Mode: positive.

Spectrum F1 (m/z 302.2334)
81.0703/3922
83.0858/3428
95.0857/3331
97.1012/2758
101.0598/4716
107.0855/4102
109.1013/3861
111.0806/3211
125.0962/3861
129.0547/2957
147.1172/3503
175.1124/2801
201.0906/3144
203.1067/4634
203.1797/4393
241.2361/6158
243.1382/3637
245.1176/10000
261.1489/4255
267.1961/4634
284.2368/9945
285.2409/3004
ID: Likely formula C16H28O4 ([M+NH4]+, ion C16H32NO4+). This ion alone may not settle the call. (p = 0.76). Retention time: 8.8 min.
Peaks:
- 267.1961 C16H27O3+ loss of H2O + NH3
- 203.1797 C15H23+ loss of CH9NO4
- 147.1172 C11H15+ loss of C5H17NO4
- 129.0547 C6H9O3+ loss of C10H23NO
- 125.0962 C8H13O+ loss of C8H19NO3
- 111.0806 C7H11O+ loss of C9H21NO3
- 109.1013 C8H13+ loss of C8H19NO4
- 107.0855 C8H11+ loss of C8H21NO4
- 101.0598 C5H9O2+
- 97.1012 C7H13+
- 95.0857 C7H11+
- 83.0858 C6H11+
- 81.0703 C6H9+

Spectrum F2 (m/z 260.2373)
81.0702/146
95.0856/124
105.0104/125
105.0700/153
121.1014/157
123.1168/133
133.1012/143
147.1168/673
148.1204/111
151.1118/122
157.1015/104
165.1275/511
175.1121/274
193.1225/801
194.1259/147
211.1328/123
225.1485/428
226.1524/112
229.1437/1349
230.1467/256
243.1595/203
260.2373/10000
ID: Small ions: 147.1168 C11H15+, 133.1012 C10H13+, 123.1168 C9H15+, 121.1014 C9H13+, 105.0700 C8H9+, 95.0856 C7H11+, 81.0702 C6H9+. No formula scored well. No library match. Retention time: 8.8 min.

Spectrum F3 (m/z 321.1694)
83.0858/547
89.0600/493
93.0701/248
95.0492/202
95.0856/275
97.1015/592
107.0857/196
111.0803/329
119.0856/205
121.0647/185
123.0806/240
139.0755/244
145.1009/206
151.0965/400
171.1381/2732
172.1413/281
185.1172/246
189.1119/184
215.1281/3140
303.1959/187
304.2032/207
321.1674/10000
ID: Ranked ion formulas (unconfirmed): C18H25O5+, score 0.61. The first would be C18H24O5 as [M+H]+. Assuming C18H25O5+: fragment formulas: 215.1281 C11H19O4+, 189.1119 C9H17O4+, 185.1172 C10H17O3+, 171.1381 C10H19O2+, 151.0965 C6H15O4+, 145.1009 C11H13+, 139.0755 C8H11O2+, 123.0806 C8H11O+, 121.0647 C8H9O+, 119.0856 C9H11+, 111.0803 C7H11O+, 107.0857 C8H11+, 97.1015 C7H13+, 95.0856 C7H11+, 95.0492 C6H7O+, 93.0701 C7H9+, 83.0858 C6H11+. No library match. Retention time: 8.8 min.

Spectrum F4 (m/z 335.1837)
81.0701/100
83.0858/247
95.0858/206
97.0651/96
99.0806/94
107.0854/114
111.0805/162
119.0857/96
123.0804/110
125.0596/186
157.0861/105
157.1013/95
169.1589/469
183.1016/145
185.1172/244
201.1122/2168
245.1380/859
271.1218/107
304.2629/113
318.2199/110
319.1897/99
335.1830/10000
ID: Likely formula C17H28O5 ([M+Na]+, ion C17H28NaO5+). A better scan would help confirm this. (p = 0.90). Retention time: 8.8 min.
Peaks:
- 335.1830 precursor
- 245.1380 C12H21O5+ loss of C5H7Na
- 201.1122 C10H17O4+ loss of C7H11NaO
- 185.1172 C10H17O3+ loss of C7H11NaO2
- 183.1016 C10H15O3+ loss of C7H13NaO2
- 169.1589 C11H21O+ loss of C6H7NaO4
- 157.1013 C12H13+ loss of C5H15NaO5
- 157.0861 C8H13O3+ loss of C9H15NaO2
- 125.0596 C7H9O2+
- 123.0804 C8H11O+
- 119.0857 C9H11+
- 111.0805 C7H11O+
- 107.0854 C8H11+
- 99.0806 C6H11O+
- 97.0651 C6H9O+
- 95.0858 C7H11+
- 83.0858 C6H11+
- 81.0701 C6H9+

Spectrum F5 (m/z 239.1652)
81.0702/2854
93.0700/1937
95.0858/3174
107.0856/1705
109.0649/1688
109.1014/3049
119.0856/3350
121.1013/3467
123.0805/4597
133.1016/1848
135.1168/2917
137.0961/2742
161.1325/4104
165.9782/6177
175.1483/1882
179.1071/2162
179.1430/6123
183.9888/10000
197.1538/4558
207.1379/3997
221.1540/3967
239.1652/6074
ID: Tentative composition C14H23O3+. (p = 0.81). Retention time: 8.8 min.
Peaks:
- 239.1652 precursor
- 221.1540 C14H21O2+ loss of H2O
- 207.1379 C13H19O2+ loss of CH4O
- 197.1538 C12H21O2+ loss of C2H2O
- 179.1430 C12H19O+ loss of C2H4O2
- 179.1071 C11H15O2+ loss of C3H8O
- 175.1483 C13H19+ loss of CH2O2 + H2O
- 161.1325 C12H17+ loss of C2H6O3
- 137.0961 C9H13O+ loss of C5H10O2
- 135.1168 C10H15+ loss of C4H8O3
- 133.1016 C10H13+ loss of C4H10O3
- 123.0805 C8H11O+ loss of C6H12O2
- 121.1013 C9H13+ loss of C5H10O3
- 119.0856 C9H11+ loss of C5H12O3
- 109.1014 C8H13+ loss of C6H10O3
- 109.0649 C7H9O+ loss of C7H14O2
- 107.0856 C8H11+ loss of C6H12O3
- 95.0858 C7H11+ loss of C7H12O3
- 93.0700 C7H9+ loss of C7H14O3
- 81.0702 C6H9+ loss of C8H14O3

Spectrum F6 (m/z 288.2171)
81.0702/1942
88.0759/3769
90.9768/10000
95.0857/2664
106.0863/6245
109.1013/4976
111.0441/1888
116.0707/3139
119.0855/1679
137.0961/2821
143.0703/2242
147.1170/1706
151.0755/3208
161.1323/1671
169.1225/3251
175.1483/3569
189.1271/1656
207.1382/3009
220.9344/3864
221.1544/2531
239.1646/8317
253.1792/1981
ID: Tentative composition C15H30NO4+. (p = 0.67). Retention time: 8.8 min.
Peaks:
- 253.1792 C15H25O3+ loss of H2O + NH3
- 239.1646 C14H23O3+ loss of CH7NO
- 221.1544 C14H21O2+ loss of CH9NO2
- 207.1382 C13H19O2+ loss of C2H11NO2
- 189.1271 C13H17O+ loss of C2H13NO3
- 175.1483 C13H19+ loss of C2H11NO4
- 169.1225 C10H17O2+ loss of C5H13NO2
- 161.1323 C12H17+ loss of C3H13NO4
- 151.0755 C9H11O2+ loss of C6H19NO2
- 147.1170 C11H15+ loss of C4H15NO4
- 143.0703 C7H11O3+ loss of C8H19NO
- 137.0961 C9H13O+ loss of C6H17NO3
- 119.0855 C9H11+ loss of C6H19NO4
- 116.0707 C5H10NO2+ loss of C10H20O2
- 111.0441 C6H7O2+ loss of C9H23NO2
- 109.1013 C8H13+ loss of C7H17NO4
- 106.0863 C4H12NO2+ loss of C11H18O2
- 95.0857 C7H11+ loss of C8H19NO4
- 88.0759 C4H10NO+
- 81.0702 C6H9+

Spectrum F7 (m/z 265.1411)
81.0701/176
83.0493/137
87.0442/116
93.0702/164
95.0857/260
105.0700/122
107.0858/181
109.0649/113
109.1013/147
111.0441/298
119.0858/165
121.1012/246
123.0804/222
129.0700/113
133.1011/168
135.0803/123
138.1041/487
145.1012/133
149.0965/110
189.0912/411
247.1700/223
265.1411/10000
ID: Small ions: 121.1012 C9H13+, 109.1013 C8H13+, 107.0858 C8H11+, 95.0857 C7H11+, 93.0702 C7H9+, 87.0442 C4H7O2+, 83.0493 C5H7O+, 81.0701 C6H9+. Ranked ion formulas (unconfirmed): C13H22NaO4+, score 0.15. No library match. Retention time: 8.8 min.

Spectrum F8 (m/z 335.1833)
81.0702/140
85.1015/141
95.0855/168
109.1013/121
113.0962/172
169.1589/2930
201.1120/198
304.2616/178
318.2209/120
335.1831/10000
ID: Likely formula C17H28O5 ([M+Na]+, ion C17H28NaO5+). A better scan would help confirm this. (p = 0.80). Retention time: 8.9 min.
Peaks:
- 335.1831 precursor
- 201.1120 C10H17O4+ loss of C7H11NaO
- 169.1589 C11H21O+ loss of C6H7NaO4
- 113.0962 C7H13O+
- 109.1013 C8H13+
- 95.0855 C7H11+
- 85.1015 C6H13+
- 81.0702 C6H9+

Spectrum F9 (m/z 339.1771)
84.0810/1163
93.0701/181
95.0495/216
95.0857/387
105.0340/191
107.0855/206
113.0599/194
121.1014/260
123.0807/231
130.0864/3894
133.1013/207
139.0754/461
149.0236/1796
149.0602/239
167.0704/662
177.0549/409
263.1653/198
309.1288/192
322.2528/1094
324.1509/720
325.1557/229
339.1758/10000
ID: Small ions: 133.1013 C10H13+, 123.0807 C8H11O+, 121.1014 C9H13+, 107.0855 C8H11+, 95.0857 C7H11+, 95.0495 C6H7O+, 84.0810 C5H10N+. Possible markers: 84.0810 (lysine or pipecolate immonium). No formula scored well. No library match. Retention time: 8.9 min.

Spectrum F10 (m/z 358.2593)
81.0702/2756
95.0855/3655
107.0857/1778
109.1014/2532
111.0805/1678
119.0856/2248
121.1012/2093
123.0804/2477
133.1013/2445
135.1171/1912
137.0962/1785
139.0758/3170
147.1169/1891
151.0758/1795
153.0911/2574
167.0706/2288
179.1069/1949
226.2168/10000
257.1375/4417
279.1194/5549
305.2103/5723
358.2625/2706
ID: Tentative composition C19H36NO5+. (p = 0.54). Retention time: 9.0 min.
Peaks:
- 358.2625 precursor
- 305.2103 C19H29O3+ loss of 2 H2O + NH3
- 257.1375 C13H21O5+ loss of C6H15N
- 226.2168 C14H28NO+ loss of C5H8O4
- 179.1069 C11H15O2+ loss of C8H21NO3
- 167.0706 C9H11O3+ loss of C10H25NO2
- 153.0911 C9H13O2+
- 151.0758 C9H11O2+
- 147.1169 C11H15+
- 139.0758 C8H11O2+
- 137.0962 C9H13O+
- 135.1171 C10H15+
- 133.1013 C10H13+
- 123.0804 C8H11O+
- 121.1012 C9H13+
- 119.0856 C9H11+
- 111.0805 C7H11O+
- 109.1014 C8H13+
- 107.0857 C8H11+
- 95.0855 C7H11+
- 81.0702 C6H9+

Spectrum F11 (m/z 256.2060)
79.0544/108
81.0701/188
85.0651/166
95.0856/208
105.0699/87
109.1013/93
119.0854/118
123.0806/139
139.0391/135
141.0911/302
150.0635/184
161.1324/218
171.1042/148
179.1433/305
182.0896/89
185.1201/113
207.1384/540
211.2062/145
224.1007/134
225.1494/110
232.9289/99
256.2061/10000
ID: Small ions: 161.1324 C12H17+, 119.0854 C9H11+, 109.1013 C8H13+, 105.0699 C8H9+, 95.0856 C7H11+, 81.0701 C6H9+, 79.0544 C6H7+. No formula scored well. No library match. Retention time: 9.0 min.

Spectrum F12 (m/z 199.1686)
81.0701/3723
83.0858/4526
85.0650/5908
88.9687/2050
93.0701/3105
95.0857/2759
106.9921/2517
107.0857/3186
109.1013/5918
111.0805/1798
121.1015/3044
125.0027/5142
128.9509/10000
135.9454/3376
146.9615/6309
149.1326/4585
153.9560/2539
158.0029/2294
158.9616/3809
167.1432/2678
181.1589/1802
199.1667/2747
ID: Tentative composition C12H23O2+. (p = 0.84). Retention time: 9.0 min.
Peaks:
- 181.1589 C12H21O+ loss of H2O
- 167.1432 C11H19O+ loss of CH4O
- 149.1326 C11H17+ loss of CH6O2
- 121.1015 C9H13+ loss of C3H10O2
- 111.0805 C7H11O+ loss of C5H12O
- 109.1013 C8H13+ loss of C4H10O2
- 107.0857 C8H11+ loss of C4H12O2
- 95.0857 C7H11+ loss of C5H12O2
- 93.0701 C7H9+ loss of C5H14O2
- 85.0650 C5H9O+ loss of C7H14O
- 83.0858 C6H11+ loss of C6H12O2
- 81.0701 C6H9+ loss of C6H14O2

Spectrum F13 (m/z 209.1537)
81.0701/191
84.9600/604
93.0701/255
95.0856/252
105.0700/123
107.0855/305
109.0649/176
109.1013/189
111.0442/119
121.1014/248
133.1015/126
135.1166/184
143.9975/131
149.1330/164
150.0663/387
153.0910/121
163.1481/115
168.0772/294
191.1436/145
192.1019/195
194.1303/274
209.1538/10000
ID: Likely formula C13H20O2 ([M+H]+, ion C13H21O2+). (p = 0.88). Retention time: 9.0 min.
Peaks:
- 209.1538 precursor
- 194.1303 C12H18O2+•
- 191.1436 C13H19O+ loss of H2O
- 163.1481 C12H19+ loss of CH2O2
- 153.0910 C9H13O2+ loss of C4H8
- 149.1330 C11H17+ loss of C2H4O2
- 135.1166 C10H15+ loss of C3H6O2
- 133.1015 C10H13+ loss of C3H8O2
- 121.1014 C9H13+ loss of C4H8O2
- 111.0442 C6H7O2+ loss of C7H14
- 109.1013 C8H13+ loss of C5H8O2
- 109.0649 C7H9O+ loss of C6H12O
- 107.0855 C8H11+ loss of C5H10O2
- 105.0700 C8H9+ loss of C5H12O2
- 95.0856 C7H11+ loss of C6H10O2
- 93.0701 C7H9+ loss of C6H12O2
- 81.0701 C6H9+ loss of C7H12O2

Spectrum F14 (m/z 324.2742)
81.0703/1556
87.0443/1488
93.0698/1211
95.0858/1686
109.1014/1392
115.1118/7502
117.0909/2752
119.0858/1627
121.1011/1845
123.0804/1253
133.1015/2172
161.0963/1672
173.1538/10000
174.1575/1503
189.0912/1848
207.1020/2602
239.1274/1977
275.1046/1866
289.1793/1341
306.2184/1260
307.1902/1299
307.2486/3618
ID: Losses from the precursor: NH3 to 307.2486. Small ions: 121.1011 C9H13+, 119.0858 C9H11+, 109.1014 C8H13+, 95.0858 C7H11+, 93.0698 C7H9+, 87.0443 C4H7O2+, 81.0703 C6H9+. No formula scored well. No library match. Retention time: 9.1 min.

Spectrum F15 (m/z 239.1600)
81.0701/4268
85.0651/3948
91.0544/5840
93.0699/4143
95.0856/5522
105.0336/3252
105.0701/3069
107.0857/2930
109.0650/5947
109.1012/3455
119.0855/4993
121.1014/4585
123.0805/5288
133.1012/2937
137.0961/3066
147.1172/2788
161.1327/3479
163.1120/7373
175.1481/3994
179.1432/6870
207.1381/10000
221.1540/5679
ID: No formula scored well. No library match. Retention time: 9.1 min.

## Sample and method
Source given for the study: environmental samples
Acquired on: Q Exactive
Preparation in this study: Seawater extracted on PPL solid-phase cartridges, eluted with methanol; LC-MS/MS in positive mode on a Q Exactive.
Material: seawater dissolved organic matter
Method: positive mode
Extract: PPL solid-phase extraction
Data set: Marine DOM Hawaii K-Bay Survey
